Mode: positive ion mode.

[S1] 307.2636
    79.0545 | 113 "C6H7+"
    81.0701 | 1000 "C6H9+"
    83.0858 | 53 "C6H11+"
    91.0542 | 71 "C7H7+"
    93.0701 | 174 "C7H9+"
    95.0856 | 998 "C7H11+"
    97.1010 | 58 "C7H13+"
    105.0700 | 65 "C8H9+"
    107.0857 | 175 "C8H11+"
    109.1012 | 451 "C8H13+ (C12H22O2 lost)"
    119.0856 | 62 "C9H11+ (C11H24O2 lost)"
    121.1012 | 170
    123.1169 | 247 "C9H15+ (C11H20O2 lost)"
    131.0856 | 106 "C10H11+ (C10H24O2 lost)"
    133.1011 | 79 "C10H13+ (C10H22O2 lost)"
    135.1167 | 138 "C10H15+ (C10H20O2 lost)"
    137.1324 | 102 "C10H17+ (C10H18O2 lost)"
    145.1009 | 71 "C11H13+ (C9H22O2 lost)"
    147.1169 | 60 "C11H15+ (C9H20O2 lost)"
    149.0960 | 41 "C10H13O+ (C10H22O lost)"
    149.1327 | 101 "C11H17+ (C9H18O2 lost)"
    159.1170 | 105 "C12H15+ (C8H20O2 lost)"
    161.1324 | 47 "C12H17+ (C8H18O2 lost)"
    163.1117 | 53 "C11H15O+ (C9H20O lost)"
    163.1476 | 61 "C12H19+ (C8H16O2 lost)"
    173.1327 | 117
    177.1276 | 40 "C12H17O+ (C8H18O lost)"
    177.1638 | 54 "C13H21+ (C7H14O2 lost)"
    187.1483 | 63
    243.2105 | 107 "C18H27+ (C2H8O2 lost)"
    261.2206 | 93 "C18H29O+ (C2H6O lost)"
    307.2638 | 177 "precursor"
C20H35O2+; most likely C20H34O2 as [M+H]+. No structure assigned. Likely class: Fatty Acyls. Estimated probability 0.97. Elutes at 421 s.

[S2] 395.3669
    79.0544 | 109 "C6H7+"
    81.0701 | 825 "C6H9+"
    83.0858 | 232 "C6H11+"
    85.1013 | 164 "C6H13+"
    91.0541 | 223 "C7H7+"
    93.0699 | 268 "C7H9+"
    95.0856 | 577 "C7H11+"
    97.1012 | 222 "C7H13+"
    99.0804 | 104
    105.0700 | 365 "C8H9+"
    107.0856 | 299 "C8H11+"
    109.1013 | 430 "C8H13+"
    111.1167 | 134 "C8H15+"
    117.0698 | 194 "C9H9+"
    119.0855 | 227 "C9H11+"
    121.1012 | 207
    123.1170 | 170 "C9H15+"
    131.0853 | 257 "C10H11+"
    133.1012 | 472 "C10H13+"
    135.1168 | 136 "C10H15+"
    137.1326 | 122 "C10H17+"
    143.0858 | 126 "C11H11+"
    145.1012 | 942 "C11H13+"
    147.1169 | 611 "C11H15+"
    149.1325 | 134 "C11H17+"
    157.1013 | 166 "C12H13+"
    159.1169 | 799 "C12H15+"
    161.1322 | 255 "C12H17+"
    173.1324 | 252 "C13H17+"
    175.1483 | 105 "C13H19+"
    185.1332 | 153 "C14H17+"
    187.1482 | 113 "C14H19+"
    199.1480 | 186 "C15H19+ (C14H28 lost)"
    213.1645 | 98 "C16H21+ (C13H26 lost)"
    241.1944 | 121 "C18H25+ (C11H22 lost)"
    395.3672 | 1000 "precursor"
C29H47+; most likely C29H50O2 as [M+H-2H2O]+. No structure assigned. Estimated probability 0.85. Elutes at 424 s.

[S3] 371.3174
    79.0544 | 45 "C6H7+"
    81.0699 | 87 "C6H9+"
    85.0649 | 63 "C5H9O+"
    85.1013 | 66 "C6H13+"
    95.0855 | 137 "C7H11+"
    97.0648 | 1000 "C6H9O+"
    109.1012 | 68 "C8H13+"
    115.0754 | 181 "C6H11O2+"
    239.2373 | 68 "C16H31O+ (C6H12O3 lost)"
Best ion formula, uncertain: C22H43O4+. Another ion of the same compound would help confirm this. Estimated probability 0.83. Elutes at 426 s.

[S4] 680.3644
    83.0493 | 65 "C5H7O+"
    101.0597 | 145 "C5H9O2+"
    111.0441 | 370 "C6H7O2+"
    129.0546 | 244 "C6H9O3+"
    147.0651 | 100 "C6H11O4+"
    149.0234 | 470 "C8H5O3+"
    167.0339 | 129 "C8H7O4+"
    179.1067 | 114 "C11H15O2+"
    197.1170 | 73 "C11H17O3+"
    215.1279 | 334 "C11H19O4+"
    217.0860 | 165 "C13H13O3+"
    235.0965 | 1000 "C13H15O4+"
    253.1071 | 75 "C13H17O5+"
    303.1590 | 117 "C18H23O4+"
    449.2169 | 463 "C24H33O8+"
    577.2643 | 68 "C30H41O11+ (C5H13NO lost)"
    663.3376 | 892 "C35H51O12+ (NH3 lost)"
Best ion formula, uncertain: C35H54NO12+. Estimated probability 0.51. Elutes at 427 s.

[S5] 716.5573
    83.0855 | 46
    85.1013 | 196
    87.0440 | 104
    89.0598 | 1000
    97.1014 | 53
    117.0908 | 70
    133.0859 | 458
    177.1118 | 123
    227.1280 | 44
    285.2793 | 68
Fragments with one fitting formula: 133.0859 C6H13O3+, 97.1014 C7H13+, 89.0598 C4H9O2+, 87.0440 C4H7O2+, 85.1013 C6H13+. Elutes at 429 s.

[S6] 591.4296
    81.0700 | 155 "C6H9+"
    107.0855 | 67 "C8H11+"
    411.3619 | 1000 "C29H47O+ (C6H12O6 lost)"
    429.3688 | 54
Tentatively CCC(CCC(C)C1CCC2C3C(=O)C=C4CC(OC5OC(CO)C(O)C(O)C5O)CCC4(C)C3CCC12C)C(C)C or a related isomer (C35H58O7, [M+H]+). Likely class: Steroids and steroid derivatives. Estimated probability 0.63. Elutes at 431 s.
Possible structures for C35H58O7 [M+H]+ (probability): CCC(CCC(C)C1CCC2C3C(=O)C=C4CC(OC5OC(CO)C(O)C(O)C5O)CCC4(C)C3CCC12C)C(C)C (0.63) | other (0.37)

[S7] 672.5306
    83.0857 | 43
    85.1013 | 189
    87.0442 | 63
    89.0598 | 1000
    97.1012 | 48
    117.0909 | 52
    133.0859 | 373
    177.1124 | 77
Fragments with one fitting formula: 133.0859 C6H13O3+, 117.0909 C6H13O2+, 89.0598 C4H9O2+, 87.0442 C4H7O2+, 85.1013 C6H13+. Elutes at 431 s.

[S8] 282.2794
    79.0543 | 65 "C6H7+"
    81.0700 | 475 "C6H9+"
    83.0857 | 622 "C6H11+ (C12H25NO lost)"
    85.1011 | 90 "C6H13+ (C12H23NO lost)"
    86.0601 | 168 "C4H8NO+ (C14H28 lost)"
    93.0700 | 201 "C7H9+ (C11H27NO lost)"
    95.0857 | 357 "C7H11+ (C11H25NO lost)"
    97.0648 | 129 "C6H9O+ (C12H27N lost)"
    97.1013 | 802 "C7H13+ (C11H23NO lost)"
    100.0758 | 244 "C5H10NO+ (C13H26 lost)"
    107.0857 | 243 "C8H11+ (C10H25NO lost)"
    109.1011 | 343 "C8H13+ (C10H23NO lost)"
    111.0804 | 205 "C7H11O+ (C11H25N lost)"
    111.1169 | 297 "C8H15+ (C10H21NO lost)"
    114.0913 | 292 "C6H12NO+ (C12H24 lost)"
    121.1013 | 289
    123.1171 | 106 "C9H15+ (C9H21NO lost)"
    125.0964 | 173
    125.1322 | 96 "C9H17+ (C9H19NO lost)"
    128.1069 | 144 "C7H14NO+ (C11H22 lost)"
    135.1168 | 306 "C10H15+ (C8H21NO lost)"
    142.1232 | 93 "C8H16NO+ (C10H20 lost)"
    149.1321 | 294 "C11H17+ (C7H19NO lost)"
    151.1476 | 83 "C11H19+ (C7H17NO lost)"
    156.1374 | 77
    163.1480 | 88
    167.1424 | 67 "C11H19O+ (C7H17N lost)"
    170.1547 | 63 "C10H20NO+ (C8H16 lost)"
    177.1638 | 100
    247.2418 | 364 "C18H31+ (H2O + NH3 lost)"
    265.2530 | 392 "C18H33O+ (NH3 lost)"
    282.2790 | 1000 "precursor"
A weak lead: FA 18:1 amide, C18H35NO, [M+H]+. Estimated probability 0.52. Elutes at 432 s.

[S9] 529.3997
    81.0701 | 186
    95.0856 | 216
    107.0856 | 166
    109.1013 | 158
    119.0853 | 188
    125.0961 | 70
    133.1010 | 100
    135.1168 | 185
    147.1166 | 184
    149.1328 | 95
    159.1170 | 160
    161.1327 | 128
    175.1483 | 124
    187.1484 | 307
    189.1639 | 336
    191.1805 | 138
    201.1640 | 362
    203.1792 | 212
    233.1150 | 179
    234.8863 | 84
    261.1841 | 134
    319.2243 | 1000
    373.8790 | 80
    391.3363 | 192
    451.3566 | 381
Fragments with one fitting formula: 161.1327 C12H17+, 159.1170 C12H15+, 149.1328 C11H17+, 147.1166 C11H15+, 135.1168 C10H15+, 133.1010 C10H13+, 119.0853 C9H11+, 109.1013 C8H13+, 107.0856 C8H11+, 95.0856 C7H11+, 81.0701 C6H9+. Elutes at 433 s.

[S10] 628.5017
    85.1013 | 153 "C6H13+"
    87.0443 | 76 "C4H7O2+"
    89.0598 | 1000 "C4H9O2+"
    117.0909 | 63 "C6H13O2+"
    133.0860 | 445 "C6H13O3+"
    177.1121 | 124 "C8H17O4+"
Tentatively CCCCCCCCCCCCCCOCCOCCOCCOCCOCCOCCOCCOCCOCCO or a related isomer (C32H66O10, [M+NH4]+). Estimated probability 0.52. Elutes at 433 s.

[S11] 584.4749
    85.1013 | 182 "C6H13+"
    87.0443 | 64 "C4H7O2+"
    89.0598 | 1000 "C4H9O2+"
    97.1014 | 45 "C7H13+"
    133.0860 | 383 "C6H13O3+"
    177.1124 | 97 "C8H17O4+"
    567.4461 | 76 "C30H63O9+ (NH3 lost)"
Tentatively CCCCCCCCCCCCCCOCCOCCOCCOCCOCCOCCOCCOCCO or a related isomer (C30H62O9, [M+NH4]+). Likely class: Organooxygen compounds. Estimated probability 0.65. Elutes at 434 s.
Possible structures for C30H62O9 [M+NH4]+ (probability): CCCCCCCCCCCCCCOCCOCCOCCOCCOCCOCCOCCOCCO (0.65) | other (0.35)

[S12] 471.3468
    81.0701 | 88 "C6H9+"
    93.0699 | 43 "C7H9+"
    95.0852 | 106 "C7H11+"
    105.0700 | 39 "C8H9+"
    107.0494 | 42 "C7H7O+"
    107.0855 | 107 "C8H11+"
    109.1012 | 110 "C8H13+"
    119.0854 | 103 "C9H11+"
    121.1009 | 85
    133.1011 | 84 "C10H13+"
    135.1171 | 68 "C10H15+"
    137.1332 | 48 "C10H17+"
    145.1015 | 45 "C11H13+"
    147.1166 | 145 "C11H15+"
    149.0597 | 56 "C9H9O2+"
    149.1336 | 38
    161.1323 | 257 "C12H17+"
    173.1330 | 45 "C13H17+"
    187.1472 | 41
    191.1797 | 219 "C14H23+"
    201.1641 | 59 "C15H21+"
    203.1796 | 94 "C15H23+"
    314.7977 | 48
    331.2278 | 49 "C21H31O3+ (C9H16O lost)"
    349.2775 | 34
    411.3267 | 67 "C28H43O2+ (C2H4O2 lost)"
    471.3451 | 1000 "precursor"
C30H47O4+; most likely C30H46O4 as [M+H]+. No structure assigned. Likely class: Prenol lipids. Estimated probability 0.83. Elutes at 435 s.

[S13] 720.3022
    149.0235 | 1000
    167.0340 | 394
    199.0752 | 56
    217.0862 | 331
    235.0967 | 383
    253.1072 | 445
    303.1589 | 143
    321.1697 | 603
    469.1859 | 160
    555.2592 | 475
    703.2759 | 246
Losses from the precursor: NH3 to 703.2759. Ranked ion formulas (unconfirmed): C39H46NO12+, score 0.61. The first would be C39H42O12 as [M+NH4]+. If C39H46NO12+: main product ions: 703.2759 C39H43O12+, 555.2592 C31H39O9+, 469.1859 C26H29O8+, 321.1697 C18H25O5+, 303.1589 C18H23O4+, 253.1072 C13H17O5+, 235.0967 C13H15O4+, 217.0862 C13H13O3+, 199.0752 C13H11O2+, 167.0340 C8H7O4+, 149.0235 C8H5O3+. Elutes at 435 s.

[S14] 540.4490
    83.0858 | 48 "C6H11+"
    85.1013 | 178 "C6H13+"
    89.0598 | 1000
    117.0913 | 58 "C6H13O2+"
    133.0860 | 448
    177.1121 | 94
    327.2010 | 46 "C14H31O8+"
    523.4212 | 98 "C28H59O8+ (NH3 lost)"
Tentatively CCCCCCCCCCCCCCOCCOCCOCCOCCOCCOCCOCCO or a related isomer (C28H58O8, [M+NH4]+). Likely class: Organooxygen compounds. Estimated probability 0.52. Elutes at 436 s.
Possible structures for C28H58O8 [M+NH4]+ (probability): CCCCCCCCCCCCCCOCCOCCOCCOCCOCCOCCOCCO (0.52) | other (0.48)

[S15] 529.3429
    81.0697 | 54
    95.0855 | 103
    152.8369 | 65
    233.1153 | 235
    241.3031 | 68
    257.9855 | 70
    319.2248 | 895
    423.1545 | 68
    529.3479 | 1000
Fragments with one fitting formula: 95.0855 C7H11+, 81.0697 C6H9+. Elutes at 436 s.

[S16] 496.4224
    85.1014 | 161 "C6H13+"
    89.0598 | 1000
    97.1012 | 41 "C7H13+"
    133.0860 | 383
    177.1122 | 101
    283.1755 | 82 "C12H27O7+"
    479.3946 | 142 "C26H55O7+ (NH3 lost)"
C26H58NO7+; most likely C26H54O7 as [M+NH4]+. No structure assigned. A better scan would help confirm this. Estimated probability 0.79. Elutes at 437 s.
Possible structures for C26H54O7 [M+NH4]+ (probability): 3,6,9,12,15,18-Hexaoxadotriacontan-1-ol, CCCCCCCCCCCCCCOCCOCCOCCOCCOCCOCCO (0.25) | CCCCCCCCCCCCC(C)OCCOCCOCCOCCOCCOCCO (in silico) (0.05) | other (0.70)

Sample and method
Organism listed for the study: Homo sapiens
Mass spectrometer: Q Exactive
Run details: extract: ethanol; setting: house; material: surface swab
Project: Homechem LCMS data
